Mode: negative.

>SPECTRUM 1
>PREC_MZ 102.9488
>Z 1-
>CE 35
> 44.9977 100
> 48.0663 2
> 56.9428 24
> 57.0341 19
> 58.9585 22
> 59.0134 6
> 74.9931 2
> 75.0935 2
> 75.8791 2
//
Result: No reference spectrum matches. Formula: undetermined. Losses from the precursor: CO2 to 58.9585, CH2O2 to 56.9428. Elutes at 13.5 min.

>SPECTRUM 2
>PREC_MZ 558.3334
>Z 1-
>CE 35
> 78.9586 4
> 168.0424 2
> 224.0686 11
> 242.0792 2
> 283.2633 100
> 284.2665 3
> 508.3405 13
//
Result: Probably LPC 18:0, C26H54NO7P, as [M+Cl]-. The spectrum may be mixed. Elutes at 10.5 min.
Fragment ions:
- m/z 283.2633 C18H35O2-

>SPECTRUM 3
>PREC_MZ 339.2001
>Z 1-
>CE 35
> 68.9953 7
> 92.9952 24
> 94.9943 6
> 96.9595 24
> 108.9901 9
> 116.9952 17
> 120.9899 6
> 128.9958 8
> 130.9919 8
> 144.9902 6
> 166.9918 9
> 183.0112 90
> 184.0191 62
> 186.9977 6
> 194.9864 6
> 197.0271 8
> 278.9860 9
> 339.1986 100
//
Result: Ion formula probably C19H31O3S-. Class: Benzene and substituted derivatives. The spectrum may be mixed. Elutes at 12.7 min.
Fragment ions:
- m/z 183.0112 C8H7O3S-
- m/z 184.0191 C8H8O3S-•
- m/z 197.0271 C9H9O3S-
- m/z 339.1986 C19H31O3S- (precursor)
Chance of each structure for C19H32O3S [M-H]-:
- 4-tridecylbenzenesulfonic acid, CCCCCCCCCCCCCc1ccc(S(=O)(=O)O)cc1: 21%
- something else: 79%

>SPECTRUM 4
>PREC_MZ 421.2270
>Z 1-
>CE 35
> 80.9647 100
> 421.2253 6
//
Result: [M-H]- of C20H38O7S; best candidate, uncertain: Docusate, CCCCC(CC)COC(=O)CC(C(=O)OCC(CC)CCCC)S(=O)(=O)O. Class: Fatty Acyls. Elutes at 12.9 min.
Fragment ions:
- m/z 80.9647 HO3S-
- m/z 421.2253 C20H37O7S- (precursor)
Chance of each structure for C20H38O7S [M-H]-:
- Docusate, CCCCC(CC)COC(=O)CC(C(=O)OCC(CC)CCCC)S(=O)(=O)O: 61%
- 1,4-dioctoxy-1,4-dioxobutane-2-sulfonic acid, CCCCCCCCOC(=O)CC(C(=O)OCCCCCCCC)S(=O)(=O)O: 4%
- something else: 35%

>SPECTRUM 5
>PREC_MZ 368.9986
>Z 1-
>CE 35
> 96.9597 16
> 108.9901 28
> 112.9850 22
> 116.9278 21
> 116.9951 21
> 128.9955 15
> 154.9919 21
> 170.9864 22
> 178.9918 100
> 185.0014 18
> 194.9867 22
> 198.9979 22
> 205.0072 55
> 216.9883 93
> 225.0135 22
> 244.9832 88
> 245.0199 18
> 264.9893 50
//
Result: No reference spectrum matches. Formula: undetermined. The spectrum may be mixed. Elutes at 9.8 min.

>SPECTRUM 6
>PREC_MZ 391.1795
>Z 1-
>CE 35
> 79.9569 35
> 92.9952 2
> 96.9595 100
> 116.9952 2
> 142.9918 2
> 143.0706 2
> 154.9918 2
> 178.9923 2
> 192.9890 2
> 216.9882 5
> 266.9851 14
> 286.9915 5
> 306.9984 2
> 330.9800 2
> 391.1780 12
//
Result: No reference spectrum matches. Tentative formulas, best first: C18H31O7S- (score 0.14, explains 41%). The spectrum may be mixed. Elutes at 12.6 min.

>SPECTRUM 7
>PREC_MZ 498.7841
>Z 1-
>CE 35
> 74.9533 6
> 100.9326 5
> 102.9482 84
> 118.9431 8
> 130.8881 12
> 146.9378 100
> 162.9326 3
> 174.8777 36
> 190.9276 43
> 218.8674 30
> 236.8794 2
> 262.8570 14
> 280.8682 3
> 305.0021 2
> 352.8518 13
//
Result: Likely inorganic or metal-containing ion. Elutes at 13.5 min.

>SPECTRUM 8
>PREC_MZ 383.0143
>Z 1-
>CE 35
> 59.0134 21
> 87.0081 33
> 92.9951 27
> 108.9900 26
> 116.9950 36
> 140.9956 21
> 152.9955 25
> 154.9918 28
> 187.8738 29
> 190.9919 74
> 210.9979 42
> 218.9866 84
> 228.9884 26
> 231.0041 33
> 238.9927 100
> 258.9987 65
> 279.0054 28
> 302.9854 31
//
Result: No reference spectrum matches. Formula: undetermined. The spectrum may be mixed. Elutes at 9.9 min.

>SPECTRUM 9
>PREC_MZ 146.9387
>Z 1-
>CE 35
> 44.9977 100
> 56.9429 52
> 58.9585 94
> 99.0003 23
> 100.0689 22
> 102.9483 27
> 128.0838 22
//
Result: Likely inorganic or metal-containing ion. Elutes at 15.0 min.

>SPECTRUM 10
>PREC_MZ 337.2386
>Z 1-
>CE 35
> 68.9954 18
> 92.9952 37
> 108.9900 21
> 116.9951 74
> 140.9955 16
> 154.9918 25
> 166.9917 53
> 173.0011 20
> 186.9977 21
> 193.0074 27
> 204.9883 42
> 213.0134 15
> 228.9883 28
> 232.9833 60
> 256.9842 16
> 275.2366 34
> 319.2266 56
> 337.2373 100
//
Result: Ion C20H33O4-, likely [M-H]- of C20H34O4; structure open. Some main peaks are unassigned, so the spectrum may be mixed. The spectrum may be mixed. Elutes at 9.8 min.

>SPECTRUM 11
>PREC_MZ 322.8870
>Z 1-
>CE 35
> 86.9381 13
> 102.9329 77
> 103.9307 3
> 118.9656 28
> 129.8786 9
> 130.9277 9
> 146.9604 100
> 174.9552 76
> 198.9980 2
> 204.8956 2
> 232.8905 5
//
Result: Likely inorganic or metal-containing ion. Elutes at 13.1 min.

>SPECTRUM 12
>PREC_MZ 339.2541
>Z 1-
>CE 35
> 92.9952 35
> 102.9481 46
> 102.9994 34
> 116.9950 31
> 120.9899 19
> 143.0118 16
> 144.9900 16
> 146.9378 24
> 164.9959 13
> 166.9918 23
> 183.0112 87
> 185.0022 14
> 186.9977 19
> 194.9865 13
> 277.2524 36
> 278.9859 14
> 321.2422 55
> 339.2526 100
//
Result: Ion formula C20H35O4-; adduct and structure open. Some main peaks are unassigned, so the spectrum may be mixed. The spectrum may be mixed. Elutes at 10.2 min.

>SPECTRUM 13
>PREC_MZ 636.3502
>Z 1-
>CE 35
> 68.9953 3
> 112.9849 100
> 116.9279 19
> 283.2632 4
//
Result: Ion formula probably C30H55NO11P-. Another ion of the same compound would help confirm this. Some main peaks are unassigned, so the spectrum may be mixed. Elutes at 10.5 min.

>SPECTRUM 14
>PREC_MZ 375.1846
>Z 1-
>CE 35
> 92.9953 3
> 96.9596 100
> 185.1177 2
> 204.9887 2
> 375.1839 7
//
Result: Ion formula probably C18H31O6S-. The spectrum may be mixed. Elutes at 12.7 min.
Fragment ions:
- m/z 96.9596 HO4S-
- m/z 375.1839 C18H31O6S- (precursor)

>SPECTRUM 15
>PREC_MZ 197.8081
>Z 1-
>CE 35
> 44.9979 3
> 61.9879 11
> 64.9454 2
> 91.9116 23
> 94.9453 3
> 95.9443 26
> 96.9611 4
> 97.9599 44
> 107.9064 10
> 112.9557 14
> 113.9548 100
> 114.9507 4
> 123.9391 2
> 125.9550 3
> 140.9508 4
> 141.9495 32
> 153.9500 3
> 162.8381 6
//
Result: Likely inorganic or metal-containing ion. The spectrum may be mixed. Elutes at 14.7 min.

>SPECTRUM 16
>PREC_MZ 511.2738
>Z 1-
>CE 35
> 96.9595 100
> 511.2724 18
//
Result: Ion formula probably C27H43O7S-. Elutes at 12.9 min.
Fragment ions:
- m/z 96.9595 HO4S-
- m/z 511.2724 C27H43O7S- (precursor)
Chance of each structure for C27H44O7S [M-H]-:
- eurysterol B sulfonic acid, CC(C)CC=CC(C)C1CCC2C1(C)CCC1C23CC(O)C2(O)CC(OS(=O)(=O)O)CCC12CO3: 43%
- something else: 57%

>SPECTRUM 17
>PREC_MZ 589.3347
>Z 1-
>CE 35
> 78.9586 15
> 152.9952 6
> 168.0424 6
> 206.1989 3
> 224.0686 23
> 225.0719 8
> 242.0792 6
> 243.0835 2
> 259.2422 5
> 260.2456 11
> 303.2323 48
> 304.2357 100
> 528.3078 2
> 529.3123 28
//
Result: Ion formula C29H51NO9P-; adduct and structure open. What was isolated is the M+1 isotope of that ion. Elutes at 10.1 min.

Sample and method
Sample origin: Homo sapiens
Acquired on: Thermo Orbitrap Fusion Lumos Tribrid
Material: bone marrow serum
Method: reversed-phase negative
Clinical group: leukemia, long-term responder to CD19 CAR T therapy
Time: day 28 after CAR T infusion
Treatment: CD19 CAR T cell therapy
Run details: outcome: Long-term responders
Study: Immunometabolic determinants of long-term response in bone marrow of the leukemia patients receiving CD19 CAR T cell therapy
